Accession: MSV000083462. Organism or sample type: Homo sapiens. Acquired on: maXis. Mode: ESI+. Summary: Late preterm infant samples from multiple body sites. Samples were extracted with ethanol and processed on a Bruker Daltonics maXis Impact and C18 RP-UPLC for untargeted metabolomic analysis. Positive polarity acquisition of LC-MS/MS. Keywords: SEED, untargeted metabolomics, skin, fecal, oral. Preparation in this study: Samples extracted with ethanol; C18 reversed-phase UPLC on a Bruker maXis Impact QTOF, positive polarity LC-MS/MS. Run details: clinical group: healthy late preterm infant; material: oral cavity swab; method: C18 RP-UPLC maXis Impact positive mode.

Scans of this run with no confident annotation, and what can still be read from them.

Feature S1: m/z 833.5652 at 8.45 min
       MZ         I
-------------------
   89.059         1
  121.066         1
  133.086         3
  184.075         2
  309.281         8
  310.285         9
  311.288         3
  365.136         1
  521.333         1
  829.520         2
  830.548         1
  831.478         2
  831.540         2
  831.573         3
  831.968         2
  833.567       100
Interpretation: Tentative composition C42H82NaO14+. This ion alone may not settle the call.
Assigned peaks: 833.567 precursor; 309.281 C20H37O2+; 133.086 C6H13O3+; 121.066 C8H9O+; 89.059 C4H9O2+

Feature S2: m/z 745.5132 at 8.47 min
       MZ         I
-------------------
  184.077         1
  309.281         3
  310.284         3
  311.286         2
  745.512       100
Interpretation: C38H74NaO12+; most likely C38H74O12 as [M+Na]+. No structure assigned. This ion alone may not settle the call.
Assigned peaks: 745.512 precursor; 309.281 C20H37O2+

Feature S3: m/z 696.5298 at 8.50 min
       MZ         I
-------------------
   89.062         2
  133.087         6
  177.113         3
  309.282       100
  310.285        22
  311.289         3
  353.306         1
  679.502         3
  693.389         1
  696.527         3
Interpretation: Tentatively CCCCCCCCC=CCCCCCCCC(=O)OCCOCCOCCOCCOCCOCCOCCOCCOCCO or a related isomer (C36H70O11, [M+NH4]+).
Candidates for C36H70O11 [M+NH4]+, with the chance of each: CCCCCCCCC=CCCCCCCCC(=O)OCCOCCOCCOCCOCCOCCOCCOCCOCCO: 56%; none of these: 44%
Assigned peaks: 696.527 precursor; 309.282 C20H37O2+; 133.087 C6H13O3+

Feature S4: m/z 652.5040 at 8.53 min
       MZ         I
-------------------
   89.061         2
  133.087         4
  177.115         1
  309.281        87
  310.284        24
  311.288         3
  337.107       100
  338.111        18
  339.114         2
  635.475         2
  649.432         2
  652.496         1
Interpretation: Ion formula C34H70NO10+; adduct and structure open.

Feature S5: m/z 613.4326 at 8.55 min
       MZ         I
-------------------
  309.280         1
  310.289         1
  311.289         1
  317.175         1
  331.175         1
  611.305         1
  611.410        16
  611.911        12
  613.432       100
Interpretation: Ion formula C32H62NaO9+; adduct and structure open. This ion alone may not settle the call.

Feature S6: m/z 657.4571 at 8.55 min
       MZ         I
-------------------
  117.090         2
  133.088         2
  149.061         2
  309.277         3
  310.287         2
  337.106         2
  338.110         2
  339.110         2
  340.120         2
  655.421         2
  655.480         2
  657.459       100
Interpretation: Tentative composition C34H66NaO10+. A better scan would help confirm this.

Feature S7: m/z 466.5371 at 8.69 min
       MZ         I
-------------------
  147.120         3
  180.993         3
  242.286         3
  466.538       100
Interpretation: Tentative composition C32H68N+.

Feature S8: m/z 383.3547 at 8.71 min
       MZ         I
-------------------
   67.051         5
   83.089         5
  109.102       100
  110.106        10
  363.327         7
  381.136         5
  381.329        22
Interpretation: C24H47O3+; most likely C24H46O3 as [M+H]+. No structure assigned. A better scan would help confirm this.
Assigned peaks: 109.102 C8H13+

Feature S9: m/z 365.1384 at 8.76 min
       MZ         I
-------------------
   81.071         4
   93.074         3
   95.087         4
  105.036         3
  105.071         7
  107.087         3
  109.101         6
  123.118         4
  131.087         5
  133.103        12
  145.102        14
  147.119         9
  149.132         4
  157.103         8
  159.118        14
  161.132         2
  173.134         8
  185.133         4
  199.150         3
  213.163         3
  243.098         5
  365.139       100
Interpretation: Tentative composition C22H21O5+.
Assigned peaks: 365.139 precursor; 185.133 C14H17+; 159.118 C12H15+; 157.103 C12H13+; 147.119 C11H15+; 145.102 C11H13+; 133.103 C10H13+; 131.087 C10H11+; 109.101 C8H13+; 107.087 C8H11+; 105.071 C8H9+; 95.087 C7H11+; 81.071 C6H9+

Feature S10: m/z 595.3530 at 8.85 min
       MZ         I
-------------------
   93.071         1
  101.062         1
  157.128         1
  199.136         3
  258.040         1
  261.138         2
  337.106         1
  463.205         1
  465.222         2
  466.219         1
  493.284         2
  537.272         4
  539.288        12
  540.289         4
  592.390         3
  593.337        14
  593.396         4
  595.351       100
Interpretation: Losses from the precursor: C4H8 to 539.288. By mass alone: 93.071 C7H9+. Formula: undetermined. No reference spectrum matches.

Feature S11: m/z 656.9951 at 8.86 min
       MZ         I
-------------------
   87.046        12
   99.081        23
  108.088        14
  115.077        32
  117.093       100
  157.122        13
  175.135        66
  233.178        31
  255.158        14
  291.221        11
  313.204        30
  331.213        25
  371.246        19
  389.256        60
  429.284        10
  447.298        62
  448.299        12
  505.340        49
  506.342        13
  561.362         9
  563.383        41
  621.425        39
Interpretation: By mass alone: 117.093 C6H13O2+, 87.046 C4H7O2+. Formula: undetermined. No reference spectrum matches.

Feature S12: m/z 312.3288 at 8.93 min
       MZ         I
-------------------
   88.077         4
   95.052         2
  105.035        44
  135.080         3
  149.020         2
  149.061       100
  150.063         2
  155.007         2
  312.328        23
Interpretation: Ion formula C20H42NO+; adduct and structure open. A better scan would help confirm this. Much of the strong signal is not assigned to this ion.

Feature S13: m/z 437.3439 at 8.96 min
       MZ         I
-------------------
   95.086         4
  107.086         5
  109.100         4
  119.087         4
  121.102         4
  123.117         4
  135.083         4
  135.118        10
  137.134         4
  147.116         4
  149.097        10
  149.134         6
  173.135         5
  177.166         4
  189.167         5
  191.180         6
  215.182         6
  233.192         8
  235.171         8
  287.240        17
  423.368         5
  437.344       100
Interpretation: Tentative composition C30H45O2+.
Assigned peaks: 437.344 precursor; 287.240 C20H31O+; 235.171 C15H23O2+; 233.192 C16H25O+; 191.180 C14H23+; 173.135 C13H17+; 149.134 C11H17+; 149.097 C10H13O+; 147.116 C11H15+; 137.134 C10H17+; 135.118 C10H15+; 123.117 C9H15+; 121.102 C9H13+; 119.087 C9H11+; 109.100 C8H13+; 107.086 C8H11+; 95.086 C7H11+

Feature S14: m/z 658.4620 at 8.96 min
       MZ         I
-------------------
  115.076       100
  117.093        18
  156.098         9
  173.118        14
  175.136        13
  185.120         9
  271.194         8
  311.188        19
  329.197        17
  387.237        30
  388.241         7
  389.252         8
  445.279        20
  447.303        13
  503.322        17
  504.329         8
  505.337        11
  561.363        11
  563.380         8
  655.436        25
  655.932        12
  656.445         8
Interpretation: Formula: undetermined. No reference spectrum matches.

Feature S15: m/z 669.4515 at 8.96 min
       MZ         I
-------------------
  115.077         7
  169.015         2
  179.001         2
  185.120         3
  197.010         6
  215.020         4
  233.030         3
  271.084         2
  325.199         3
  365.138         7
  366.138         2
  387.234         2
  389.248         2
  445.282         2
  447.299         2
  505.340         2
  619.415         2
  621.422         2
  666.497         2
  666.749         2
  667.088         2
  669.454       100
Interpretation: Tentative composition C35H67NaO8P+. This ion alone may not settle the call.

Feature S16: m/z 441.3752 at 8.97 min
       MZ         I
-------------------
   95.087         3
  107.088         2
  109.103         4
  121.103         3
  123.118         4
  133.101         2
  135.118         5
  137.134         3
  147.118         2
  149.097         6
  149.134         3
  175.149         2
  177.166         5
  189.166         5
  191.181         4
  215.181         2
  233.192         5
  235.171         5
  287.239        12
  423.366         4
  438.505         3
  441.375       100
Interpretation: C30H49O2+; most likely C30H48O2 as [M+H]+. No structure assigned. Class: Prenol lipids. A better scan would help confirm this.
Candidates for C30H48O2 [M+H]+, with the chance of each: 11-oxo-alpha-amyrin, CC1CCC2(C)CCC3(C)C(=CC(=O)C4C5(C)CCC(O)C(C)(C)C5CCC43C)C2C1C: 26%; 11-oxo-beta-amyrin, CC1(C)CCC2(C)CCC3(C)C(=CC(=O)C4C5(C)CCC(O)C(C)(C)C5CCC43C)C2C1: 18%; none of these: 56%
Assigned peaks: 441.375 precursor; 423.366 C30H47O+; 287.239 C20H31O+; 235.171 C15H23O2+; 233.192 C16H25O+; 215.181 C16H23+; 191.181 C14H23+; 189.166 C14H21+; 177.166 C13H21+; 175.149 C13H19+; 149.134 C11H17+; 149.097 C10H13O+; 147.118 C11H15+; 137.134 C10H17+; 135.118 C10H15+; 133.101 C10H13+; 123.118 C9H15+; 121.103 C9H13+; 109.103 C8H13+; 107.088 C8H11+; 95.087 C7H11+

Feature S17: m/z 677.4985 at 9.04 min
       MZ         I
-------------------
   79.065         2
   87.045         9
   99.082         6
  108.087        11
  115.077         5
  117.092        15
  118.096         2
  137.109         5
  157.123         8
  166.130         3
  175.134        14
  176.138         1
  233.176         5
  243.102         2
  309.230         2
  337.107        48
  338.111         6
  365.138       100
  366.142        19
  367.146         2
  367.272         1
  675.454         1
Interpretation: By mass alone: 137.109 C8H13N2+, 87.045 C4H7O2+. Formula: undetermined. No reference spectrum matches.

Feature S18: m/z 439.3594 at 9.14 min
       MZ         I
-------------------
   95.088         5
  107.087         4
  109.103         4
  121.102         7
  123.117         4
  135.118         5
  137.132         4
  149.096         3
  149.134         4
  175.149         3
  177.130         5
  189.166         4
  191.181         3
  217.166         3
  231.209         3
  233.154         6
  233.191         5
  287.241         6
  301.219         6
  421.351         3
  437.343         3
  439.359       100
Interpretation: C30H47O2+; most likely C30H46O2 as [M+H]+. No structure assigned.
Candidates for C30H46O2 [M+H]+, with the chance of each: Olean-12-ene-3,11-dione, CC1(C)CCC2(C)CCC3(C)C(=CC(=O)C4C5(C)CCC(=O)C(C)(C)C5CCC43C)C2C1: 9%; CC1CCC2(C)CCC3(C)C(=CC(=O)C4C5(C)CCC(=O)C(C)(C)C5CCC43C)C2C1C: 6%; CC1(CO)CCC2(C)CCC3(C)C(=CC(=O)C4C5(C)CC=CC(C)(C)C5CCC43C)C2C1: 6%; none of these: 79%
Assigned peaks: 439.359 precursor; 421.351 C30H45O+; 301.219 C20H29O2+; 287.241 C20H31O+; 233.191 C16H25O+; 233.154 C15H21O2+; 231.209 C17H27+; 191.181 C14H23+; 189.166 C14H21+; 175.149 C13H19+; 149.134 C11H17+; 149.096 C10H13O+; 137.132 C10H17+; 135.118 C10H15+; 123.117 C9H15+; 121.102 C9H13+; 109.103 C8H13+; 107.087 C8H11+

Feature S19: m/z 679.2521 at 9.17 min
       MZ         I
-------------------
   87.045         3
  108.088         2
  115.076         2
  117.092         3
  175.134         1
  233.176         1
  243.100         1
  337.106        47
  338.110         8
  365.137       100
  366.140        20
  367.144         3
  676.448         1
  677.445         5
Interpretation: Tentative formulas, best first: C40H39O10+ 0.13. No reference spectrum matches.

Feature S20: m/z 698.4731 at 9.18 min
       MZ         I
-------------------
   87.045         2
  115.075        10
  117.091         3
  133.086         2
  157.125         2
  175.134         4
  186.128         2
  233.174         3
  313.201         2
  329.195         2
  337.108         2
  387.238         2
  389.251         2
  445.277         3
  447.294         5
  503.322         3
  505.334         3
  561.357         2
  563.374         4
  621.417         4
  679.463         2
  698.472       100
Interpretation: A weak lead: PC 30:4, C38H68NO8P, [M+H]+. A better scan would help confirm this.
Assigned peaks: 698.472 precursor; 563.374 C29H56O8P+; 561.357 C29H54O8P+; 505.334 C26H50O7P+; 313.201 C17H29O5+; 233.174 C12H25O4+; 186.128 C13H16N+; 175.134 C9H19O3+; 117.091 C6H13O2+; 115.075 C6H11O2+; 87.045 C4H7O2+

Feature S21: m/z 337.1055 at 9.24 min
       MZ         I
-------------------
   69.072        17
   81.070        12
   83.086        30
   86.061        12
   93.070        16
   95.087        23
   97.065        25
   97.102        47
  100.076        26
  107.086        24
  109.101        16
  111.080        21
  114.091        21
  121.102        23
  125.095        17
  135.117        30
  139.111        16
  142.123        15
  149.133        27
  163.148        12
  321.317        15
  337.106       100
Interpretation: Tentative composition C18H18NaO5+. A better scan would help confirm this.
Assigned peaks: 337.106 precursor; 135.117 C10H15+; 121.102 C9H13+; 111.080 C7H11O+; 109.101 C8H13+; 107.086 C8H11+; 97.102 C7H13+; 97.065 C6H9O+; 95.087 C7H11+; 93.070 C7H9+; 83.086 C6H11+; 81.070 C6H9+; 69.072 C5H9+

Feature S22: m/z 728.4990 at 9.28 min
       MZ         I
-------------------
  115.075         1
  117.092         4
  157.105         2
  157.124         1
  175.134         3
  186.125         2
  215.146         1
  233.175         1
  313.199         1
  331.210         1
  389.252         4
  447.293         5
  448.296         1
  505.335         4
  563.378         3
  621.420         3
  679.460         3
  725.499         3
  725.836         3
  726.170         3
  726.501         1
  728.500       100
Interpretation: Tentative formulas, best first: C39H70NO11+ 0.12. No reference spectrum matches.
